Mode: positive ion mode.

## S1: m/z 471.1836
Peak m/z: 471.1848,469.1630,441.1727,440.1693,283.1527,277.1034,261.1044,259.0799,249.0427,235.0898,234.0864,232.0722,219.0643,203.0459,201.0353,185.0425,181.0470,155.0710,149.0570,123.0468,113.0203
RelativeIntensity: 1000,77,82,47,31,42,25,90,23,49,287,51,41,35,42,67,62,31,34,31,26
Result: Ion C20H32NaO11+, likely [M+Na]+ of C20H32O11; structure open. This scan alone may not settle the call. Observed at 170 s.
Chance of each structure for C20H32O11 [M+Na]+: COc1cc(OC(CO)COC2OC(CO)C(O)C(O)C2O)c(OC)cc1CCCO: 25%; COc1cc(CCCO)cc(OC)c1OC(CO)COC1OC(CO)C(O)C(O)C1O (in silico): 11%; none of these: 64%
Peak formulas, by exact mass: 113.0203 C3H6NaO3+; 149.0570 C7H10NaO2+; 155.0710 C8H11O3+; 181.0470 C7H10NaO4+; 185.0425 C6H10NaO5+; 249.0427 C12H9O6+; 277.1034 C13H18NaO5+; 441.1727 C19H30NaO10+ (loss of CH2O); 471.1848 C20H32NaO11+ precursor

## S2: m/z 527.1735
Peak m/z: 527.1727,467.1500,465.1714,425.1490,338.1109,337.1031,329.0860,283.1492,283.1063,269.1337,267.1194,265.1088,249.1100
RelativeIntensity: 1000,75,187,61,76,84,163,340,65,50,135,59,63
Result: Ion C22H32NaO13+, likely [M+Na]+ of C22H32O13; structure open. This scan alone may not settle the call. Observed at 167 s.
Chance of each structure for C22H32O13 [M+Na]+: COc1cc(CC(O)CO)ccc1OC1OC(COC(=O)CC(C)(O)CC(=O)O)C(O)C(O)C1O (in silico): 14%; none of these: 86%
Peak formulas, by exact mass: 249.1100 C12H18NaO4+; 283.1063 C10H19O9+; 337.1031 C9H21O13+; 425.1490 C20H25O10+; 465.1714 C21H30NaO10+ (loss of CH2O3); 467.1500 C20H28NaO11+ (loss of C2H4O2); 527.1727 C22H32NaO13+ precursor

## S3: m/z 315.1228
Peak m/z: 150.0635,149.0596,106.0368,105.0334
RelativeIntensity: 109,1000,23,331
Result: [M+H]+ of C18H18O5; best candidate, uncertain: Diethylene glycol dibenzoate, O=C(OCCOCCOC(=O)c1ccccc1)c1ccccc1. Observed at 127 s.
Chance of each structure for C18H18O5 [M+H]+: Diethylene glycol dibenzoate, O=C(OCCOCCOC(=O)c1ccccc1)c1ccccc1: 56%; none of these: 44%
Peak formulas, by exact mass: 105.0334 C7H5O+; 149.0596 C9H9O2+

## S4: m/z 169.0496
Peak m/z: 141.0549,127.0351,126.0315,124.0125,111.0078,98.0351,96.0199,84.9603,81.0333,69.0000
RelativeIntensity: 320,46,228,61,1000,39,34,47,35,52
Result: [M+H]+ of C8H8O4; best candidate, uncertain: 2,6-Dimethoxyquinone, COC1=CC(=O)C=C(OC)C1=O. Likely class: Organooxygen compounds. Observed at 109 s.
Chance of each structure for C8H8O4 [M+H]+: 2,6-Dimethoxyquinone, COC1=CC(=O)C=C(OC)C1=O: 60%; 2,5-Dimethoxy-1,4-benzoquinone, COC1=CC(=O)C(OC)=CC1=O: 14%; 4,5-dimethoxycyclohexa-3,5-diene-1,2-dione, COC1=CC(=O)C(=O)C=C1OC: 5%; 3,5-dimethoxycyclohexa-3,5-diene-1,2-dione, COC1=CC(=O)C(=O)C(OC)=C1: 4%; none of these: 17%
Peak formulas, by exact mass: 111.0078 C5H3O3+ (loss of C3H6O); 141.0549 C7H9O3+ (loss of CO)

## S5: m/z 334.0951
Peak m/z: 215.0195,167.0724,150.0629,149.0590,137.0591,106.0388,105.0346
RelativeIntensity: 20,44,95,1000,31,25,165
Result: Unassigned. Observed at 127 s.

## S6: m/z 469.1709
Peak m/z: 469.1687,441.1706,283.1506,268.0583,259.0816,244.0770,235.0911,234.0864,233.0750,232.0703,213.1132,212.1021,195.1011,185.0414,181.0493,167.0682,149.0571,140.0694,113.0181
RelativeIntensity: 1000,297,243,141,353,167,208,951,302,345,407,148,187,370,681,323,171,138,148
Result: Ion C20H30NaO11+, likely [M+Na]+ of C20H30O11; structure open. This scan alone may not settle the call. Observed at 168 s.
Chance of each structure for C20H30O11 [M+Na]+: COc1cc(C=CCO)cc(OC)c1OC(CO)COC1OC(CO)C(O)C(O)C1O: 33%; none of these: 67%
Peak formulas, by exact mass: 149.0571 C7H10NaO2+; 167.0682 C7H12NaO3+; 283.1506 C13H24NaO5+; 441.1706 C19H30NaO10+ (loss of CO); 469.1687 C20H30NaO11+ precursor

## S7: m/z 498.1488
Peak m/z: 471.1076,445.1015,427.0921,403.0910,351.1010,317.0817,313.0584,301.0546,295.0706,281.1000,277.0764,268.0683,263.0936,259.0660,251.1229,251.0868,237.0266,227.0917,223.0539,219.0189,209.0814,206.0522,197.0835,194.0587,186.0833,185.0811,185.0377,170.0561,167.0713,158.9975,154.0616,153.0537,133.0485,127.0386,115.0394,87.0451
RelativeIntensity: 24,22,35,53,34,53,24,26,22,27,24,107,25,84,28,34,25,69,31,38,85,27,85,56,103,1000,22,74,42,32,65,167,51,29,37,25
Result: Tentative composition C19H29N3NaO9S+. This ion alone may not settle the call. Observed at 150 s.
Peak formulas, by exact mass: 167.0713 C9H11O3+; 259.0660 C11H15O5S+

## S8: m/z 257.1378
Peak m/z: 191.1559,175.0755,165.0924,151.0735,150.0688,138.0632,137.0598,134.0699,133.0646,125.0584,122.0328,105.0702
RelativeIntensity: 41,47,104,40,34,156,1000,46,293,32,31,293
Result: [M+H]+ of C13H20O5; best candidate, uncertain: 2-[4-(3-Hydroxypropyl)-2-methoxyphenoxy]-1,3-propanediol, COc1cc(CCCO)ccc1OC(CO)CO. Observed at 155 s.
Chance of each structure for C13H20O5 [M+H]+: 2-[4-(3-Hydroxypropyl)-2-methoxyphenoxy]-1,3-propanediol, COc1cc(CCCO)ccc1OC(CO)CO: 62%; none of these: 38%
Peak formulas, by exact mass: 105.0702 C8H9+; 133.0646 C9H9O+; 137.0598 C8H9O2+; 165.0924 C10H13O2+ (loss of C3H8O3); 175.0755 C11H11O2+ (loss of C2H10O3)

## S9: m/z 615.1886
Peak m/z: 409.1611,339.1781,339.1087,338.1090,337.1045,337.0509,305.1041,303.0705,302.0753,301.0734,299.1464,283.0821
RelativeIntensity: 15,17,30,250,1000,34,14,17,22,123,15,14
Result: Formula candidates: C27H35O16+ (score 0.22, explains 100%); C34H31O11+ (score 0.11, explains 100%); C25H36NaO16+ (score 0.10, explains 100%). Observed at 162 s.

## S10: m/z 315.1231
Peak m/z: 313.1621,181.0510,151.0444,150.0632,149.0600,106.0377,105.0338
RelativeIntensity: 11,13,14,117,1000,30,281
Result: [M+H]+ of C18H18O5; best candidate, uncertain: Diethylene glycol dibenzoate, O=C(OCCOCCOC(=O)c1ccccc1)c1ccccc1. Observed at 171 s.
Chance of each structure for C18H18O5 [M+H]+: Diethylene glycol dibenzoate, O=C(OCCOCCOC(=O)c1ccccc1)c1ccccc1: 56%; none of these: 44%
Peak formulas, by exact mass: 105.0338 C7H5O+; 149.0600 C9H9O2+

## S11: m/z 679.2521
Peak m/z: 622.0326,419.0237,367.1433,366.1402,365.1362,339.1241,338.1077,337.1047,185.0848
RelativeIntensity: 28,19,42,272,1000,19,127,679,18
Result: Formula candidates: C40H39O10+ (score 0.13, explains 91%). Observed at 135 s.

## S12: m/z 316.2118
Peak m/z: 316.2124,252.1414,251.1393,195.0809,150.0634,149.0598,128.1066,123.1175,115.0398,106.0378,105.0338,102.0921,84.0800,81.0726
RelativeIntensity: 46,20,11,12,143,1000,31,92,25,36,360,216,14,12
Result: Ion C16H30NO5+, likely [M+H]+ of C16H29NO5; structure open. This scan alone may not settle the call. Observed at 141 s.
Chance of each structure for C16H29NO5 [M+H]+: COC(=O)CCC(=O)OCCN1C(C)(C)CC(O)CC1(C)C: 9%; CC1(C)CC(OC(=O)CCCC(=O)O)CC(C)(C)N1CCO (in silico): 3%; none of these: 88%
Peak formulas, by exact mass: 102.0921 C5H12NO+; 105.0338 C7H5O+; 123.1175 C9H15+; 149.0598 C9H9O2+; 316.2124 C16H30NO5+ precursor

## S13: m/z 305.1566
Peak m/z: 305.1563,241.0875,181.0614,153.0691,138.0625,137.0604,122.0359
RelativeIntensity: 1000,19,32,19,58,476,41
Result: Likely Hexaethylene glycol, OCCOCCOCCOCCOCCOCCO (C12H26O7, [M+Na]+). This ion alone may not settle the call. Observed at 125 s.
Peak formulas, by exact mass: 137.0604 C8H9O2+; 305.1563 C12H26NaO7+ precursor

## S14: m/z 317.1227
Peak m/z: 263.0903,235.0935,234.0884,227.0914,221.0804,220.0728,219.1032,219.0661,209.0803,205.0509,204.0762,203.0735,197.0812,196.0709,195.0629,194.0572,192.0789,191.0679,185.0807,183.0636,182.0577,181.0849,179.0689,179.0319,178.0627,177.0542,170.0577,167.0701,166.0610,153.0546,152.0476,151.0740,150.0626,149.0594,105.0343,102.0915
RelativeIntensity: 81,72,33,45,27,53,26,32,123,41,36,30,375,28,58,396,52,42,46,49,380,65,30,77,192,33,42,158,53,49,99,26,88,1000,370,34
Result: Tentative composition C14H21O8+. The call may need more than this one scan. Observed at 150 s.
Peak formulas, by exact mass: 105.0343 C7H5O+; 149.0594 C9H9O2+; 153.0546 C8H9O3+; 167.0701 C9H11O3+; 181.0849 C10H13O3+; 185.0807 C9H13O4+; 197.0812 C10H13O4+; 205.0509 C11H9O4+; 209.0803 C11H13O4+; 227.0914 C11H15O5+ (loss of C3H6O3); 263.0903 C14H15O5+ (loss of 3 H2O)

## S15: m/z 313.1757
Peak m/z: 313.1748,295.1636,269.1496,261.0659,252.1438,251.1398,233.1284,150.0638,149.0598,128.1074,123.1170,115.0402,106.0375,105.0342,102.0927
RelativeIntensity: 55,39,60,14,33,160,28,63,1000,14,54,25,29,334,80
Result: Formula candidates: C15H25N2O5+ (score 0.59, explains 93%). The first would be C15H24N2O5 as [M+H]+. Assuming C15H25N2O5+: peaks explained: 269.1496 C13H21N2O4+, 251.1398 C13H19N2O3+, 149.0598 C9H9O2+, 123.1170 C9H15+, 105.0342 C7H5O+, 102.0927 C5H12NO+. Observed at 142 s.

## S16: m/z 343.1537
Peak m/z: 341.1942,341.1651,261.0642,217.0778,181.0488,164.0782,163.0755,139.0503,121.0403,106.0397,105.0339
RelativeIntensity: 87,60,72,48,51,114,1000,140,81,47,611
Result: [M+H]+ of C20H22O5; best candidate, uncertain: Di(propylene glycol) dibenzoate, CC(COCC(C)OC(=O)c1ccccc1)OC(=O)c1ccccc1. This scan alone may not settle the call. Observed at 164 s.
Chance of each structure for C20H22O5 [M+H]+: Di(propylene glycol) dibenzoate, CC(COCC(C)OC(=O)c1ccccc1)OC(=O)c1ccccc1: 54%; 3-(3-benzoyloxypropoxy)propyl benzoate, O=C(OCCCOCCCOC(=O)c1ccccc1)c1ccccc1: 14%; 2-(2-benzoyloxypropoxy)propyl benzoate, CC(COC(=O)c1ccccc1)OCC(C)OC(=O)c1ccccc1: 9%; 3-(2-benzoyloxypropoxy)propyl benzoate, CC(COCCCOC(=O)c1ccccc1)OC(=O)c1ccccc1: 6%; none of these: 17%
Peak formulas, by exact mass: 105.0339 C7H5O+; 163.0755 C10H11O2+; 181.0488 C9H9O4+

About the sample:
Organism or sample type: Homo sapiens
Acquired on: maXis
Preparation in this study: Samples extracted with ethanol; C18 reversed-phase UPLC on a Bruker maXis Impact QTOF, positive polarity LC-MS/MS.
Method: C18 RP-UPLC maXis Impact positive mode
Material: skin swab
Clinical group: healthy late preterm infant
